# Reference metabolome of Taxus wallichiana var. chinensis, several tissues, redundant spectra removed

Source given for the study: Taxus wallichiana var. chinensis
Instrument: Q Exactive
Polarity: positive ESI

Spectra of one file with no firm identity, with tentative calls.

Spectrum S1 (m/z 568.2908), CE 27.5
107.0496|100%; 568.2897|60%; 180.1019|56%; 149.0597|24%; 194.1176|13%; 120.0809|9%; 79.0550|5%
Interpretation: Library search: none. Ranked ion formulas (unconfirmed): C32H42NO8+ (score 0.87, explains 92%). If C32H42NO8+: fragments: 194.1176 C11H16NO2+, 180.1019 C10H14NO2+, 149.0597 C9H9O2+, 120.0809 C8H10N+, 107.0496 C7H7O+, 79.0550 C6H7+.

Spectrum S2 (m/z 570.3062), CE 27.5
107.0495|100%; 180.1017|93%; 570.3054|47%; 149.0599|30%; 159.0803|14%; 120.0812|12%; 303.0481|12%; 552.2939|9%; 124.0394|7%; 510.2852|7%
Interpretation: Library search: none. No formula scored well. Fragments with one fitting formula: 159.0803 C11H11O+, 124.0394 C6H6NO2+, 120.0812 C8H10N+, 107.0495 C7H7O+.

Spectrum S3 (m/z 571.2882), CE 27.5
571.2873|100% C30H44NaO9+ (precursor); 123.0442|60% C7H7O2+; 139.0389|52% C7H7O3+; 133.1012|26% C10H13+; 127.0366|13% C4H8NaO3+; 145.1005|12% C11H13+; 527.1306|12%; 119.0858|10% C9H11+; 273.0758|9% C15H13O5+; 325.0695|9% C16H14NaO6+
Interpretation: Best ion formula, uncertain: C30H44NaO9+. Estimated probability 0.84.

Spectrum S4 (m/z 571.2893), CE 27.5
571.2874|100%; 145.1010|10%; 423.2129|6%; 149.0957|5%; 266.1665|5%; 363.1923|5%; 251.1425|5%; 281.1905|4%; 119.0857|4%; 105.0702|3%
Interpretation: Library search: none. No formula scored well. Fragments with one fitting formula: 149.0957 C10H13O+, 145.1010 C11H13+, 119.0857 C9H11+, 105.0702 C8H9+.

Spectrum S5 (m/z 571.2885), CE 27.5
571.2873|100% C30H44NaO9+ (precursor); 133.1013|24% C10H13+; 451.2438|14%; 107.0860|6% C8H11+; 105.0701|5% C8H9+; 119.0858|5% C9H11+; 131.0856|4% C10H11+; 145.1014|4% C11H13+; 159.1171|4% C12H15+; 81.0706|4% C6H9+
Interpretation: Best ion formula, uncertain: C30H44NaO9+. Estimated probability 0.84.

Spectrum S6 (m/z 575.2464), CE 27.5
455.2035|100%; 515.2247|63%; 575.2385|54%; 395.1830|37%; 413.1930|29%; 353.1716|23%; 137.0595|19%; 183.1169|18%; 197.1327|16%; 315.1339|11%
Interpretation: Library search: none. Ranked ion formulas (unconfirmed): C28H40NaO11+ (score 0.41, explains 93%). Neutral losses: C2H4O2 to 515.2247, C6H10O5 to 413.1930, C6H12O6 to 395.1830.

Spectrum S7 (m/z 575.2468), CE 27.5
408.1917|100% C23H29NaO5+•; 271.1079|29%; 455.2027|18%; 515.2255|15% C26H36NaO9+; 413.1945|13% C22H30NaO6+; 438.2025|12% C24H31NaO6+•; 395.1815|9%; 391.1647|8%; 473.2148|8% C24H34NaO8+; 379.1539|7%
Interpretation: Best ion formula, uncertain: C28H40NaO11+. Estimated probability 0.58.
Structure candidates for C28H40O11 [M+Na]+, most likely first: 7-Deacetylcanadensene, CC(=O)OC1=C(C)C(O)CC(O)C(CO)=CC(OC(C)=O)C2CC(OC(C)=O)C(C)=C(C1OC(C)=O)C2(C)C (10%); Taxchinin G, C=C1C(O)CC(OC(C)=O)C2(C)C(OC(C)=O)C(O)C3=C(C)C(OC(C)=O)CC3(C(C)(C)O)C(OC(C)=O)C12 (5%); Tasumatrol M, CC(=O)OCC1=CC(O)C2CC(OC(C)=O)C(C)=C(C(OC(C)=O)C(OC(C)=O)=C(C)C(O)CC1O)C2(C)C (4%); none of these (81%)

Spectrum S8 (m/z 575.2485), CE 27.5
491.2278|100% C26H35O9+; 293.1523|73%; 575.2480|58% C30H39O11+ (precursor); 311.1649|48% C20H23O3+; 455.2050|47%; 105.0704|42% C8H9+; 265.1589|38% C19H21O+; 121.0650|38% C8H9O+; 353.1742|36% C22H25O4+; 275.1435|34% C20H19O+
Interpretation: Best ion formula, uncertain: C30H39O11+. Estimated probability 0.84.

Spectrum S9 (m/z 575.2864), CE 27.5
408.1914|100% C23H26N3O4+; 575.2865|57% C32H39N4O6+ (precursor); 271.1075|26% C15H15N2O3+; 438.2022|10% C24H28N3O5+; 391.1642|8%; 379.1524|7%; 407.1828|4%
Interpretation: Ion C32H39N4O6+, likely [M+H]+ of C32H38N4O6; structure open. Estimated probability 0.73.

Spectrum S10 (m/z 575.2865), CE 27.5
408.1914|100% C23H26N3O4+; 575.2861|63% C32H39N4O6+ (precursor); 271.1076|30% C15H15N2O3+; 438.2016|9% C24H28N3O5+; 391.1648|7% C23H23N2O4+; 379.1516|5%
Interpretation: Ion C32H39N4O6+, likely [M+H]+ of C32H38N4O6; structure open. Estimated probability 0.73.

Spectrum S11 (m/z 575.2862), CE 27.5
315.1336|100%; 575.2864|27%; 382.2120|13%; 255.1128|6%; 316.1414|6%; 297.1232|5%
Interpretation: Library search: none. Ranked ion formulas (unconfirmed): C32H39N4O6+ (score 0.16, explains 93%).

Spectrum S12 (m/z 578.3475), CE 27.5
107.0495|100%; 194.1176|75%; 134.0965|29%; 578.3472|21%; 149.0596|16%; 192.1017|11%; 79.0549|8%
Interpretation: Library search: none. Ranked ion formulas (unconfirmed): C35H48NO6+ (score 0.83, explains 90%). If C35H48NO6+: fragments: 194.1176 C11H16NO2+, 192.1017 C11H14NO2+, 149.0596 C9H9O2+, 134.0965 C9H12N+, 107.0495 C7H7O+, 79.0549 C6H7+.

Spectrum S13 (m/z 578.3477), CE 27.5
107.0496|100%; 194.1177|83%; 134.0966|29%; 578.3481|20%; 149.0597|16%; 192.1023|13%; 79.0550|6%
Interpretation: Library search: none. Ranked ion formulas (unconfirmed): C35H48NO6+ (score 0.82, explains 86%). If C35H48NO6+: assigned ions: 194.1177 C11H16NO2+, 192.1023 C11H14NO2+, 149.0597 C9H9O2+, 134.0966 C9H12N+, 107.0496 C7H7O+, 79.0550 C6H7+.

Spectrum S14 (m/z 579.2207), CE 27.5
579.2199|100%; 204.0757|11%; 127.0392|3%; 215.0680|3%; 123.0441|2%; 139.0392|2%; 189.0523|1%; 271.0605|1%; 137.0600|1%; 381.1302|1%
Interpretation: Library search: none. No formula scored well. Fragments with one fitting formula: 139.0392 C7H7O3+, 137.0600 C8H9O2+, 127.0392 C6H7O3+, 123.0441 C7H7O2+.

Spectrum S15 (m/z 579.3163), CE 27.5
281.1895|100% C20H25O+; 133.1011|62% C10H13+; 263.1794|42% C20H23+; 299.2006|41% C20H27O2+; 105.0706|38% C8H9+; 119.0856|36% C9H11+; 107.0859|31% C8H11+; 159.1170|30% C12H15+; 81.0705|29% C6H9+; 221.1313|28%
Interpretation: Tentatively C=C1C(OC(C)=O)CC(O)C2(C)CC(OC(C)=O)C3=C(C)CC(OC(=O)C(C)C(C)O)C(C(OC(C)=O)C12)C3(C)C or a related isomer (C31H46O10, [M+H]+). Class: Prenol lipids. Estimated probability 0.50.
Structure candidates for C31H46O10 [M+H]+, most likely first: C=C1C(OC(C)=O)CC(O)C2(C)CC(OC(C)=O)C3=C(C)CC(OC(=O)C(C)C(C)O)C(C(OC(C)=O)C12)C3(C)C (11%); none of these (89%)

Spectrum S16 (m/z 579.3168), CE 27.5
281.1904|100% C20H25O+; 133.1009|41% C10H13+; 107.0862|30% C8H11+; 81.0704|29% C6H9+; 263.1792|27% C20H23+; 253.1947|25% C19H25+; 105.0703|23% C8H9+; 119.0857|23% C9H11+; 171.1170|23% C13H15+; 159.1170|22% C12H15+
Interpretation: Tentatively C=C1C(OC(C)=O)CC(O)C2(C)CC(OC(C)=O)C3=C(C)CC(OC(=O)C(C)C(C)O)C(C(OC(C)=O)C12)C3(C)C or a related isomer (C31H46O10, [M+H]+). Class: Prenol lipids. Estimated probability 0.50.
Structure candidates for C31H46O10 [M+H]+, most likely first: C=C1C(OC(C)=O)CC(O)C2(C)CC(OC(C)=O)C3=C(C)CC(OC(=O)C(C)C(C)O)C(C(OC(C)=O)C12)C3(C)C (11%); none of these (89%)

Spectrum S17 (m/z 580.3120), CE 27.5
145.0649|100% C10H9O+; 327.1954|42% C21H27O3+; 267.1743|38% C19H23O+; 163.0754|23% C10H11O2+; 239.1792|22% C18H23+; 503.2633|18% C28H39O8+; 321.1337|14% C17H21O6+; 285.1850|14% C19H25O2+; 387.2155|13%; 580.3133|13% C30H46NO10+ (precursor)
Interpretation: Best ion formula, uncertain: C30H46NO10+. Estimated probability 0.63.

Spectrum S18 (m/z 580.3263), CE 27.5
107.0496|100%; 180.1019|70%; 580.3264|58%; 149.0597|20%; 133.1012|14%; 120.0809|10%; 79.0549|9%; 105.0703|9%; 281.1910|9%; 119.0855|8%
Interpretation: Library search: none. Ranked ion formulas (unconfirmed): C34H46NO7+ (score 0.52, explains 92%). If C34H46NO7+: peaks explained: 281.1910 C20H25O+, 180.1019 C10H14NO2+, 149.0597 C9H9O2+, 133.1012 C10H13+, 120.0809 C8H10N+, 119.0855 C9H11+, 107.0496 C7H7O+, 105.0703 C8H9+, 79.0549 C6H7+.

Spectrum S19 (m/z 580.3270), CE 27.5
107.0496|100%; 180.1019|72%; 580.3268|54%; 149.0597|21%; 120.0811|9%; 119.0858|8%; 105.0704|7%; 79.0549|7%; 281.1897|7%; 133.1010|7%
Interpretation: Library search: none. Ranked ion formulas (unconfirmed): C34H46NO7+ (score 0.81, explains 96%). If C34H46NO7+: peaks explained: 281.1897 C20H25O+, 180.1019 C10H14NO2+, 149.0597 C9H9O2+, 133.1010 C10H13+, 120.0811 C8H10N+, 119.0858 C9H11+, 107.0496 C7H7O+, 105.0704 C8H9+, 79.0549 C6H7+.

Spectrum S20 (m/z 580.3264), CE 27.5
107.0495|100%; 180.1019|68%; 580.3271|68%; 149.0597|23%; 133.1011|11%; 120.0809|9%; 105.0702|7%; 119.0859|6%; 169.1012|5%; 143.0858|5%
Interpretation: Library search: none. Ranked ion formulas (unconfirmed): C34H46NO7+ (score 0.51, explains 87%). If C34H46NO7+: peaks explained: 180.1019 C10H14NO2+, 169.1012 C13H13+, 149.0597 C9H9O2+, 143.0858 C11H11+, 133.1011 C10H13+, 120.0809 C8H10N+, 119.0859 C9H11+, 107.0495 C7H7O+, 105.0702 C8H9+.

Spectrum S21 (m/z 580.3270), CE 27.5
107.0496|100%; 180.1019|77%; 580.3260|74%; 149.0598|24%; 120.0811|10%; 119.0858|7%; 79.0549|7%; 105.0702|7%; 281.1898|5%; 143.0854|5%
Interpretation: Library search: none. Ranked ion formulas (unconfirmed): C34H46NO7+ (score 0.82, explains 93%). If C34H46NO7+: main product ions: 281.1898 C20H25O+, 180.1019 C10H14NO2+, 149.0598 C9H9O2+, 143.0854 C11H11+, 120.0811 C8H10N+, 119.0858 C9H11+, 107.0496 C7H7O+, 105.0702 C8H9+, 79.0549 C6H7+.

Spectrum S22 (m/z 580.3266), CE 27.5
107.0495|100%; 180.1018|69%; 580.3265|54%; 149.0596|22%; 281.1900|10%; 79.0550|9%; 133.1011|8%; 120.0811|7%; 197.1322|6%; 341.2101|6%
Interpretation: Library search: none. No formula scored well. Fragments with one fitting formula: 133.1011 C10H13+, 120.0811 C8H10N+, 107.0495 C7H7O+.

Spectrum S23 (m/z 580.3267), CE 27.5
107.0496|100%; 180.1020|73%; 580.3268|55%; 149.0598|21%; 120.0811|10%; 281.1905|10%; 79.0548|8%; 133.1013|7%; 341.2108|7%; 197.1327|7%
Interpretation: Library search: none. Ranked ion formulas (unconfirmed): C34H46NO7+ (score 0.82, explains 96%). If C34H46NO7+: fragment formulas: 341.2108 C22H29O3+, 281.1905 C20H25O+, 197.1327 C15H17+, 180.1020 C10H14NO2+, 149.0598 C9H9O2+, 133.1013 C10H13+, 120.0811 C8H10N+, 107.0496 C7H7O+, 79.0548 C6H7+.

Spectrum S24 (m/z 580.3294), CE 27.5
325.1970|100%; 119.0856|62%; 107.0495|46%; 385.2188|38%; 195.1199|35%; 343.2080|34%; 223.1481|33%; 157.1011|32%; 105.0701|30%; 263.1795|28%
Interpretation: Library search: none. No formula scored well. Fragments with one fitting formula: 157.1011 C12H13+, 119.0856 C9H11+, 107.0495 C7H7O+, 105.0701 C8H9+.

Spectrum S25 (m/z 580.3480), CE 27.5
133.1012|100% C10H13+; 265.1949|83% C20H25+; 145.1011|55% C11H13+; 119.0856|43% C9H11+; 161.0959|35% C11H13O+; 135.0803|32% C9H11O+; 209.1320|32% C16H17+; 385.2368|32% C24H33O4+; 93.0704|31% C7H9+; 283.2048|26%
Interpretation: Tentatively Yunnanxane, C=C1C(OC(C)=O)CCC2(C)CC(OC(C)=O)C3=C(C)CC(OC(=O)C(C)C(C)O)C(C(OC(C)=O)C12)C3(C)C or a related isomer (C31H46O9, [M+NH4]+). Class: Prenol lipids. Estimated probability 0.50.
Structure candidates for C31H46O9 [M+NH4]+, most likely first: Yunnanxane, C=C1C(OC(C)=O)CCC2(C)CC(OC(C)=O)C3=C(C)CC(OC(=O)C(C)C(C)O)C(C(OC(C)=O)C12)C3(C)C (20%); C=C1C(OC(C)=O)CCC2(C)CC(OC(C)=O)C3=C(C)C(OC(=O)C(C)C(C)O)CC(C(OC(C)=O)C12)C3(C)C (5%); none of these (75%)

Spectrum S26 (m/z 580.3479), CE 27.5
265.1952|100% C20H25+; 133.1011|77% C10H13+; 145.1010|46% C11H13+; 161.0957|43% C11H13O+; 119.0858|43% C9H11+; 135.0807|40% C9H11O+; 385.2375|38% C24H33O4+; 283.2055|34% C20H27O+; 209.1326|27% C16H17+; 93.0705|27% C7H9+
Interpretation: Tentatively Yunnanxane, C=C1C(OC(C)=O)CCC2(C)CC(OC(C)=O)C3=C(C)CC(OC(=O)C(C)C(C)O)C(C(OC(C)=O)C12)C3(C)C or a related isomer (C31H46O9, [M+NH4]+). Class: Prenol lipids. Estimated probability 0.50.
Structure candidates for C31H46O9 [M+NH4]+, most likely first: Yunnanxane, C=C1C(OC(C)=O)CCC2(C)CC(OC(C)=O)C3=C(C)CC(OC(=O)C(C)C(C)O)C(C(OC(C)=O)C12)C3(C)C (20%); C=C1C(OC(C)=O)CCC2(C)CC(OC(C)=O)C3=C(C)C(OC(=O)C(C)C(C)O)CC(C(OC(C)=O)C12)C3(C)C (5%); none of these (75%)

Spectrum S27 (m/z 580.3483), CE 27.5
133.1012|100% C10H13+; 265.1950|79% C20H25+; 145.1012|50% C11H13+; 119.0857|46% C9H11+; 209.1321|28% C16H17+; 107.0859|24% C8H11+; 385.2357|23%; 93.0703|21% C7H9+; 223.1476|20% C17H19+; 195.1164|17% C15H15+
Interpretation: Tentatively Yunnanxane, C=C1C(OC(C)=O)CCC2(C)CC(OC(C)=O)C3=C(C)CC(OC(=O)C(C)C(C)O)C(C(OC(C)=O)C12)C3(C)C or a related isomer (C31H46O9, [M+NH4]+). Class: Prenol lipids. Estimated probability 0.50.
Structure candidates for C31H46O9 [M+NH4]+, most likely first: Yunnanxane, C=C1C(OC(C)=O)CCC2(C)CC(OC(C)=O)C3=C(C)CC(OC(=O)C(C)C(C)O)C(C(OC(C)=O)C12)C3(C)C (20%); C=C1C(OC(C)=O)CCC2(C)CC(OC(C)=O)C3=C(C)C(OC(=O)C(C)C(C)O)CC(C(OC(C)=O)C12)C3(C)C (5%); none of these (75%)

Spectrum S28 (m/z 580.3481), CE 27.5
133.1012|100% C10H13+; 145.1012|90% C11H13+; 265.1948|83% C20H25+; 135.0804|77% C9H11O+; 161.0959|71% C11H13O+; 119.0856|64% C9H11+; 93.0704|45% C7H9+; 283.2053|38% C20H27O+; 107.0859|35% C8H11+; 209.1330|32% C16H17+
Interpretation: Tentatively Yunnanxane, C=C1C(OC(C)=O)CCC2(C)CC(OC(C)=O)C3=C(C)CC(OC(=O)C(C)C(C)O)C(C(OC(C)=O)C12)C3(C)C or a related isomer (C31H46O9, [M+NH4]+). Class: Prenol lipids. Estimated probability 0.50.
Structure candidates for C31H46O9 [M+NH4]+, most likely first: Yunnanxane, C=C1C(OC(C)=O)CCC2(C)CC(OC(C)=O)C3=C(C)CC(OC(=O)C(C)C(C)O)C(C(OC(C)=O)C12)C3(C)C (20%); C=C1C(OC(C)=O)CCC2(C)CC(OC(C)=O)C3=C(C)C(OC(=O)C(C)C(C)O)CC(C(OC(C)=O)C12)C3(C)C (5%); none of these (75%)

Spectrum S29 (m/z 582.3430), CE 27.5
107.0495|100% C7H7O+; 194.1175|89% C11H16NO2+; 582.3391|49% C34H48NO7+ (precursor); 149.0596|21% C9H9O2+; 134.0962|14% C9H12N+; 180.1021|10% C10H14NO2+; 79.0549|8% C6H7+; 522.3203|8% C32H44NO5+; 297.1852|7% C20H25O2+; 131.0492|7% C9H7O+
Interpretation: Tentatively C=C1C(OC(=O)CC(c2ccccc2)N(C)C)CCC2(C)CC(O)C(OC(C)=O)C3=C(C)C(=O)CC(C(O)C12)C3(C)C or a related isomer (C34H47NO7, [M+H]+). Class: Prenol lipids. Estimated probability 0.51.

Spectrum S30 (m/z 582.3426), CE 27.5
194.1176|100% C11H16NO2+; 107.0496|86% C7H7O+; 582.3448|32% C34H48NO7+ (precursor); 149.0597|19% C9H9O2+; 134.0966|19% C9H12N+; 522.3215|9% C32H44NO5+; 210.1117|6% C11H16NO3+; 91.0547|6% C7H7+; 79.0549|5% C6H7+
Interpretation: Tentatively C=C1C(OC(=O)CC(c2ccccc2)N(C)C)CCC2(C)CC(O)C(OC(C)=O)C3=C(C)C(=O)CC(C(O)C12)C3(C)C or a related isomer (C34H47NO7, [M+H]+). Class: Prenol lipids. Estimated probability 0.51.
